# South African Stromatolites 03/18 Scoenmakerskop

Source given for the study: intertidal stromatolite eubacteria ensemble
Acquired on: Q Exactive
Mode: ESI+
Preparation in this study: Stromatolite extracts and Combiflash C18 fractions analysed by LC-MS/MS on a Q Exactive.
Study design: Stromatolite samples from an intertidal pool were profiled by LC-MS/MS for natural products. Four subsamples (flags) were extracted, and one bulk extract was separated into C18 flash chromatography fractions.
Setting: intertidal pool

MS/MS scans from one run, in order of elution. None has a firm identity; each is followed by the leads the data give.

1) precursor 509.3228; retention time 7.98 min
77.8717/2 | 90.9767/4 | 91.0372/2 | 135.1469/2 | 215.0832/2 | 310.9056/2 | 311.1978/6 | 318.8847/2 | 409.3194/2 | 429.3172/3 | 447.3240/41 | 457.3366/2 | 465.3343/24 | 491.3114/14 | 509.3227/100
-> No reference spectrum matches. No confident formula. Losses from the precursor: H2O to 491.3114, CO2 to 465.3343.

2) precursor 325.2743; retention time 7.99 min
81.0703/39 <C6H9+> | 83.0857/29 <C6H11+> | 93.0698/22 <C7H9+> | 95.0857/45 <C7H11+> | 97.1013/21 <C7H13+> | 107.0857/21 <C8H11+> | 109.0648/18 <C7H9O+> | 109.1012/27 <C8H13+> | 121.1014/28 | 135.1170/30 <C10H15+> | 145.1011/22 <C11H13+> | 149.0961/18 <C10H13O+> | 149.1329/19 <C11H17+> | 159.1170/15 <C12H15+> | 163.1119/15 <C11H15O+> | 191.1429/14 | 284.2951/100 | 289.2541/21
-> Best ion formula, uncertain: C20H37O3+. Estimated probability 0.83.

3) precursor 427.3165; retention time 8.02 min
81.0701/14 <C6H9+> | 93.0700/6 <C7H9+> | 95.0857/100 <C7H11+> | 97.0650/34 <C6H9O+> | 97.1012/4 | 107.0855/5 <C8H11+> | 109.0650/32 <C7H9O+> | 109.1014/8 <C8H13+> | 121.1012/5 | 123.0806/8 <C8H11O+> | 123.1167/4 <C9H15+> | 155.1068/45 <C9H15O2+> | 187.1480/4 <C14H19+> | 229.1590/4 | 369.2378/7 <C19H33N2O5+ loss of C4H10> | 386.2384/7 | 395.2956/6 | 427.3158/35 <precursor>
-> Best ion formula, uncertain: C23H43N2O5+. Estimated probability 0.80.

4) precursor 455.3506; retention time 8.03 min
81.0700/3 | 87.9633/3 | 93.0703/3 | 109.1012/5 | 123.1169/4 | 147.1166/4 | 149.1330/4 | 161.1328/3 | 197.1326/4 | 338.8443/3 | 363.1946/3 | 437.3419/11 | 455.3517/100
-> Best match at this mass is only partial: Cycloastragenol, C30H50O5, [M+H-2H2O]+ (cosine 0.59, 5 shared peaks). Formula candidates: C30H47O3+ (score 0.89, explains 78%). If C30H47O3+: fragments: 437.3419 C30H45O2+, 197.1326 C15H17+, 161.1328 C12H17+, 149.1330 C11H17+, 147.1166 C11H15+, 123.1169 C9H15+, 109.1012 C8H13+, 93.0703 C7H9+, 81.0700 C6H9+.

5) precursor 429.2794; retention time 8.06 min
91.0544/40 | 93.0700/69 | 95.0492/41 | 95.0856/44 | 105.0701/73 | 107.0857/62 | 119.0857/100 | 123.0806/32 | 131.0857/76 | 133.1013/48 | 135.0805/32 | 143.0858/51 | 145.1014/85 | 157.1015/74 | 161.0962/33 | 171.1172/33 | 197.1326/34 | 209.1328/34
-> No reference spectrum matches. Formula candidates: C30H37O2+ (score 0.86, explains 100%). If C30H37O2+: main product ions: 209.1328 C16H17+, 197.1326 C15H17+, 171.1172 C13H15+, 161.0962 C11H13O+, 157.1015 C12H13+, 145.1014 C11H13+, 143.0858 C11H11+, 135.0805 C9H11O+, 133.1013 C10H13+, 131.0857 C10H11+, 123.0806 C8H11O+, 119.0857 C9H11+, 107.0857 C8H11+, 105.0701 C8H9+, 95.0856 C7H11+, 95.0492 C6H7O+, 93.0700 C7H9+, 91.0544 C7H7+.

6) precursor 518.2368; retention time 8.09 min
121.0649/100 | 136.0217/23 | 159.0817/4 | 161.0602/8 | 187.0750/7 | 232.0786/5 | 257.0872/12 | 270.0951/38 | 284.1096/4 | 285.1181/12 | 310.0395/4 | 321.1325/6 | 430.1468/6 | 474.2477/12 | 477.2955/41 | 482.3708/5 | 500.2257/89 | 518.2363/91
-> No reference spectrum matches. No confident formula. Losses from the precursor: H2O to 500.2257, CO2 to 474.2477. Small ions: 121.0649 C8H9O+.

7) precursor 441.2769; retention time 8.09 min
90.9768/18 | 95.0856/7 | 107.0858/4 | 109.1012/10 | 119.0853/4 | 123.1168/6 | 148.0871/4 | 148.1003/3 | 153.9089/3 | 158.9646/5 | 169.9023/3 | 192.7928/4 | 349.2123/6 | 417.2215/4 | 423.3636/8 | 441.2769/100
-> Composition C29H38NaO2+; not identified further. This ion alone may not settle the call.

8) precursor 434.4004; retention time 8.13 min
81.0701/53 <C6H9+> | 93.0700/31 <C7H9+> | 95.0857/100 <C7H11+> | 107.0857/44 <C8H11+> | 109.1014/85 <C8H13+> | 119.0857/26 <C9H11+> | 121.1013/69 | 123.1168/40 <C9H15+> | 133.1012/39 <C10H13+> | 135.1169/49 <C10H15+> | 137.1325/28 <C10H17+> | 147.1168/23 <C11H15+> | 149.1329/55 <C11H17+> | 161.1324/27 <C12H17+> | 163.1484/56 <C12H19+> | 175.1489/23 <C13H19+> | 189.1641/27 <C14H21+> | 203.1800/23 <C15H23+>
-> Best ion formula, uncertain: C28H52NO2+. Estimated probability 0.63.

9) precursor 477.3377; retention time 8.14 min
81.0702/21 <C6H9+> | 93.0699/17 <C7H9+> | 95.0856/23 <C7H11+> | 107.0857/14 <C8H11+> | 109.1013/38 <C8H13+> | 119.0859/15 <C9H11+> | 121.1013/15 | 145.1011/15 <C11H13+> | 151.0757/100 <C9H11O2+> | 189.0913/23 <C12H13O2+> | 191.1075/35 <C12H15O2+> | 203.1066/29 <C13H15O2+> | 205.1230/18 <C13H17O2+> | 217.1231/17 <C14H17O2+> | 229.1217/14 <C15H17O2+> | 259.1700/14 <C17H23O2+> | 285.1834/27 | 477.3364/64 <precursor>
-> Best ion formula, uncertain: C32H45O3+. Estimated probability 0.70.

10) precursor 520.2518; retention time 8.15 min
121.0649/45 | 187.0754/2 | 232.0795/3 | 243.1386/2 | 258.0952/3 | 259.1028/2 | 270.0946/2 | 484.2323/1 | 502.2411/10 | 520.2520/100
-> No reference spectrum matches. Formula candidates: C25H39NNaO9+ (score 0.65, explains 89%); C31H38NO4S+ (score 0.28, explains 91%). Top candidate: [M+Na]+ of C25H39NO9. If C25H39NNaO9+: fragments: 502.2411 C25H37NNaO8+, 259.1028 C8H19O9+, 258.0952 C9H17NNaO6+, 243.1386 C16H19O2+, 232.0795 C7H15NNaO6+, 121.0649 C8H9O+. Losses from the precursor: H2O to 502.2411.

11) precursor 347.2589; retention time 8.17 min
80.9480/11 | 81.0702/6 <C6H9+> | 90.9770/8 | 95.0857/7 <C7H11+> | 109.1013/9 <C8H13+> | 114.9462/4 | 125.0236/39 <C6H5O3+> | 125.0603/8 <C7H9O2+> | 137.0601/8 <C8H9O2+> | 141.0546/8 <C7H9O3+> | 153.0549/56 <C8H9O3+> | 165.0544/5 <C9H9O3+> | 220.9367/6 | 221.1169/4 <C13H17O3+> | 235.1349/5 | 263.1642/4 <C16H23O3+ loss of C6H12> | 277.1816/5 | 347.2588/100 <precursor>
-> Best ion formula, uncertain: C22H35O3+. Estimated probability 0.61.

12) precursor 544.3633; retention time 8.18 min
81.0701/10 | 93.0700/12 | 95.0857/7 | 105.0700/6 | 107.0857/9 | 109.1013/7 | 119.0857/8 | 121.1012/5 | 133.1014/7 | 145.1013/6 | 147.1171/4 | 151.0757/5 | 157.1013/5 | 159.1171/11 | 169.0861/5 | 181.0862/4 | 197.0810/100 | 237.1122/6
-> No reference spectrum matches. Formula candidates: C32H50NO6+ (score 0.88, explains 100%). If C32H50NO6+: assigned ions: 237.1122 C13H17O4+, 197.0810 C10H13O4+, 181.0862 C10H13O3+, 169.0861 C9H13O3+, 159.1171 C12H15+, 157.1013 C12H13+, 151.0757 C9H11O2+, 147.1171 C11H15+, 145.1013 C11H13+, 133.1014 C10H13+, 119.0857 C9H11+, 109.1013 C8H13+, 107.0857 C8H11+, 105.0700 C8H9+, 95.0857 C7H11+, 93.0700 C7H9+, 81.0701 C6H9+.

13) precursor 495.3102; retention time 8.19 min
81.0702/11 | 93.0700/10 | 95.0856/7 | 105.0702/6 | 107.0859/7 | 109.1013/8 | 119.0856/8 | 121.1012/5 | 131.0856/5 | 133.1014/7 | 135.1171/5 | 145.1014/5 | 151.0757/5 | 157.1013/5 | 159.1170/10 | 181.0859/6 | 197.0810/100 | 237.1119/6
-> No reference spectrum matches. Formula candidates: C31H43O5+ (score 0.89, explains 100%). If C31H43O5+: assigned ions: 237.1119 C13H17O4+, 197.0810 C10H13O4+, 181.0859 C10H13O3+, 159.1170 C12H15+, 157.1013 C12H13+, 151.0757 C9H11O2+, 145.1014 C11H13+, 135.1171 C10H15+, 133.1014 C10H13+, 131.0856 C10H11+, 119.0856 C9H11+, 109.1013 C8H13+, 107.0859 C8H11+, 105.0702 C8H9+, 95.0856 C7H11+, 93.0700 C7H9+, 81.0702 C6H9+.

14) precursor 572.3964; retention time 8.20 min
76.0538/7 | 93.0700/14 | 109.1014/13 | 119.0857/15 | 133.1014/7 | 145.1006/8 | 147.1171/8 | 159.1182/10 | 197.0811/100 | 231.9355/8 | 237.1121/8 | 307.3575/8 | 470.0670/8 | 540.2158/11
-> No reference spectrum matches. Formula candidates: C34H54NO6+ (score 0.14, explains 59%). Small ions: 147.1171 C11H15+, 133.1014 C10H13+, 119.0857 C9H11+, 109.1014 C8H13+, 93.0700 C7H9+.

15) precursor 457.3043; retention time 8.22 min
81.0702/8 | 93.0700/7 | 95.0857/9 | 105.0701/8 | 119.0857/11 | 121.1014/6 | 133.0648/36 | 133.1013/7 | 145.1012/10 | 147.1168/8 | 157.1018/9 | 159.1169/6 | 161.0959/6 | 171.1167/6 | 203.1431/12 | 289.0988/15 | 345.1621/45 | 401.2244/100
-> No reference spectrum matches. No confident formula. Small ions: 171.1167 C13H15+, 159.1169 C12H15+, 157.1018 C12H13+, 147.1168 C11H15+, 145.1012 C11H13+, 133.1013 C10H13+, 119.0857 C9H11+, 105.0701 C8H9+, 95.0857 C7H11+, 93.0700 C7H9+, 81.0702 C6H9+.

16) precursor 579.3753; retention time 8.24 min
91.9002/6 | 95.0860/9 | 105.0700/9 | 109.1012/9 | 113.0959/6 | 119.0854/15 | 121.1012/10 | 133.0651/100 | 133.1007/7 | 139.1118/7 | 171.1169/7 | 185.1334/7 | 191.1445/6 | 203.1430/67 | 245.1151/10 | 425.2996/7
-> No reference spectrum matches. No confident formula. Small ions: 171.1169 C13H15+, 139.1118 C9H15O+, 133.1007 C10H13+, 119.0854 C9H11+, 113.0959 C7H13O+, 109.1012 C8H13+, 105.0700 C8H9+, 95.0860 C7H11+.

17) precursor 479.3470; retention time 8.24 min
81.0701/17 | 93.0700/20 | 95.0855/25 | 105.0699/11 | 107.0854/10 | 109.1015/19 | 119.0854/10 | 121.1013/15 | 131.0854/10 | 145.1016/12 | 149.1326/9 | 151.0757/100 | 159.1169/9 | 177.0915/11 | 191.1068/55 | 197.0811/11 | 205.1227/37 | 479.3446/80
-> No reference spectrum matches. Formula candidates: C27H47N2O5+ (score 0.25, explains 100%). Small ions: 159.1169 C12H15+, 151.0757 C9H11O2+, 149.1326 C11H17+, 145.1016 C11H13+, 131.0854 C10H11+, 119.0854 C9H11+, 109.1015 C8H13+, 107.0854 C8H11+, 105.0699 C8H9+, 95.0855 C7H11+, 93.0700 C7H9+, 81.0701 C6H9+.

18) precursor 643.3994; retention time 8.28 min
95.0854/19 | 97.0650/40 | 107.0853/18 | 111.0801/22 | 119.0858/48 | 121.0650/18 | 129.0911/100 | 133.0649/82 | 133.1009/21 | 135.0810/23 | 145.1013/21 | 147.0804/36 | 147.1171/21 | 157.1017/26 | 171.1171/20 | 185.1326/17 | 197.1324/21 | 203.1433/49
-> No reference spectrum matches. Formula candidates: C41H55O6+ (score 0.74, explains 100%). Top candidate: [M+H]+ of C41H54O6. If C41H55O6+: peaks explained: 203.1433 C14H19O+, 197.1324 C15H17+, 185.1326 C14H17+, 171.1171 C13H15+, 157.1017 C12H13+, 147.1171 C11H15+, 147.0804 C10H11O+, 145.1013 C11H13+, 135.0810 C9H11O+, 133.1009 C10H13+, 133.0649 C9H9O+, 129.0911 C7H13O2+, 121.0650 C8H9O+, 119.0858 C9H11+, 111.0801 C7H11O+, 107.0853 C8H11+, 97.0650 C6H9O+, 95.0854 C7H11+.

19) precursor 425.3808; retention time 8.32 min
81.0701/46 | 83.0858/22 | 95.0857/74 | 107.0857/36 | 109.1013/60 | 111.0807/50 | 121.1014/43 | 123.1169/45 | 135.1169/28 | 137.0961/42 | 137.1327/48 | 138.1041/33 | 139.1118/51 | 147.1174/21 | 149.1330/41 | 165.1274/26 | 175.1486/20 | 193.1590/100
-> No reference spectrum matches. Formula candidates: C27H53OS+ (score 0.27, explains 100%). Small ions: 165.1274 C11H17O+, 149.1330 C11H17+, 147.1174 C11H15+, 139.1118 C9H15O+, 137.1327 C10H17+, 137.0961 C9H13O+, 135.1169 C10H15+, 123.1169 C9H15+, 111.0807 C7H11O+, 109.1013 C8H13+, 107.0857 C8H11+, 95.0857 C7H11+, 83.0858 C6H11+, 81.0701 C6H9+.

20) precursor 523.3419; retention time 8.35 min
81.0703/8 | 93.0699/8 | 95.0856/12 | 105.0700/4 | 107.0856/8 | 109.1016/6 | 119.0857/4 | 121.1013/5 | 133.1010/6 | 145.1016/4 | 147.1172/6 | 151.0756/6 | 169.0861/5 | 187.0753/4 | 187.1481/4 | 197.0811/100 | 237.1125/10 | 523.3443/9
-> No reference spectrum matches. Formula candidates: C33H47O5+ (score 0.84, explains 97%). If C33H47O5+: peaks explained: 237.1125 C13H17O4+, 197.0811 C10H13O4+, 187.0753 C12H11O2+, 169.0861 C9H13O3+, 151.0756 C9H11O2+, 147.1172 C11H15+, 133.1010 C10H13+, 119.0857 C9H11+, 109.1016 C8H13+, 107.0856 C8H11+, 95.0856 C7H11+, 93.0699 C7H9+, 81.0703 C6H9+.

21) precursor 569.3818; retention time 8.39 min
235.1313/13 <C12H20NaO3+> | 258.3063/3 | 291.1563/11 <C15H24NaO4+> | 418.7392/3 | 474.9643/3 | 569.3810/100 <precursor>
-> Best ion formula, uncertain: C33H54NaO6+. Estimated probability 0.62.
Chance of each structure for C33H54O6 [M+Na]+: trioctyl benzene-1,2,4-tricarboxylate, CCCCCCCCOC(=O)c1ccc(C(=O)OCCCCCCCC)c(C(=O)OCCCCCCCC)c1: 0.07; Tris(2-ethylhexyl)trimellitate, CCCCC(CC)COC(=O)c1ccc(C(=O)OCC(CC)CCCC)c(C(=O)OCC(CC)CCCC)c1: 0.03; not listed: 0.90

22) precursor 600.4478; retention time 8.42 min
81.0700/10 <C6H9+> | 83.0858/8 <C6H11+> | 95.0858/8 <C7H11+> | 107.0857/11 <C8H11+> | 109.1014/12 <C8H13+> | 123.0442/52 <C7H7O2+> | 133.1022/8 <C10H13+> | 161.1328/22 <C12H17+> | 171.1172/10 <C13H15+> | 189.1275/25 <C13H17O+> | 207.1386/13 <C13H19O2+> | 228.8147/7 | 235.1337/27 <C14H19O3+> | 253.1437/100 <C14H21O4+> | 309.1703/26 <C17H25O5+> | 313.2741/78 <C19H37O3+> | 547.3993/80 <C33H55O6+ loss of 2 H2O + NH3> | 565.4073/21
-> Best ion formula, uncertain: C33H62NO8+.

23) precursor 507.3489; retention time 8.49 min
81.0702/6 <C6H9+> | 91.0543/5 <C7H7+> | 93.0698/7 <C7H9+> | 95.0857/18 <C7H11+> | 107.0855/5 <C8H11+> | 109.1012/11 <C8H13+> | 121.1012/7 | 133.1014/10 <C10H13+> | 135.1173/6 <C10H15+> | 147.1171/15 <C11H15+> | 149.1328/6 <C11H17+> | 161.1325/8 <C12H17+> | 163.1481/5 <C12H19+> | 203.1799/100 <C15H23+> | 221.1901/15 <C15H25O+> | 269.1576/80 | 294.0511/5 | 507.3432/46 <precursor>
-> Best ion formula, uncertain: C33H47O4+. This ion alone may not settle the call. Estimated probability 0.53.

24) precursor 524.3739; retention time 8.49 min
81.0702/3 | 95.0857/6 <C7H11+> | 105.0700/4 | 107.0857/4 <C8H11+> | 109.1015/6 <C8H13+> | 121.1014/4 | 123.1170/3 | 133.1013/9 <C10H13+> | 135.1170/3 | 147.1171/9 <C11H15+> | 149.1329/7 <C11H17+> | 161.1323/6 <C12H17+> | 163.1485/3 | 175.1488/4 | 203.1798/89 <C15H23+> | 221.1904/22 <C15H25O+> | 269.1575/100 | 287.1677/3
-> Best ion formula, uncertain: C33H50NO4+. Estimated probability 0.84.

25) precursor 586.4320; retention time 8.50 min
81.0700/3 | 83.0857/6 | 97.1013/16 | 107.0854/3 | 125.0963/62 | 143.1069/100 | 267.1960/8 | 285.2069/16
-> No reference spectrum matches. No confident formula. Small ions: 143.1069 C8H15O2+, 125.0963 C8H13O+, 97.1013 C7H13+, 83.0857 C6H11+.
